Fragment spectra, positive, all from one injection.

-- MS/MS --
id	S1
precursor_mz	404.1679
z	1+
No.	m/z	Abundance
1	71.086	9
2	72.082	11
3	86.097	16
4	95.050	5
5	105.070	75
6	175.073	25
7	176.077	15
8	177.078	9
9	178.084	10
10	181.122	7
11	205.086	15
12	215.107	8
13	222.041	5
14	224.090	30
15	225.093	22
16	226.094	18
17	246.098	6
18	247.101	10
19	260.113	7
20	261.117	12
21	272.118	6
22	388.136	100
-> Best ion formula, uncertain: C19H27NNaO7+. This ion alone may not settle the call. Retention 781 s.

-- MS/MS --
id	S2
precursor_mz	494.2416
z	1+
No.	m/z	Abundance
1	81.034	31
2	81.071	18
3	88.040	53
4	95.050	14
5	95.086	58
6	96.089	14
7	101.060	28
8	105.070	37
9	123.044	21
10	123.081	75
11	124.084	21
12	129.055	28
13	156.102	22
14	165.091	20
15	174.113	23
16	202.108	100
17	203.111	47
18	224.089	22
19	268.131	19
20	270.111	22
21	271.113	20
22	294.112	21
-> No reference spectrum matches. Ranked ion formulas (unconfirmed): C22H40NO9S+, score 0.29. By mass alone: 174.113 C8H16NO3+, 156.102 C8H14NO2+, 129.055 C6H9O3+, 123.081 C8H11O+, 123.044 C7H7O2+, 105.070 C8H9+, 101.060 C5H9O2+, 95.086 C7H11+, 95.050 C6H7O+, 88.040 C3H6NO2+, 81.071 C6H9+, 81.034 C5H5O+. Retention 777 s.

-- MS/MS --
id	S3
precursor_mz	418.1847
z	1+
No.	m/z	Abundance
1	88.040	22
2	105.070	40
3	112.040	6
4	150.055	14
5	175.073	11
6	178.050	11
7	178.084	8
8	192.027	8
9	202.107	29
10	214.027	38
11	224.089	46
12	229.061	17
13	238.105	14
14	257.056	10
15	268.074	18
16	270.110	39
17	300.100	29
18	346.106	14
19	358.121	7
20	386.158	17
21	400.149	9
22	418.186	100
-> Best ion formula, uncertain: C22H28NO7+. This ion alone may not settle the call. Retention 781 s.
Annotated peaks: 105.070: C8H9+; 150.055: C8H8NO2+; 178.050: C9H8NO3+; 202.107: C9H16NO4+; 268.074: C16H12O4+•; 270.110: C13H18O6+•; 300.100: C17H16O5+•; 346.106: C18H18O7+•; 418.186: C22H28NO7+ (precursor)

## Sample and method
Source given for the study: Streptomyces
Instrument: Q Exactive
This injection: genotype: wild type; extract: methanol
Project: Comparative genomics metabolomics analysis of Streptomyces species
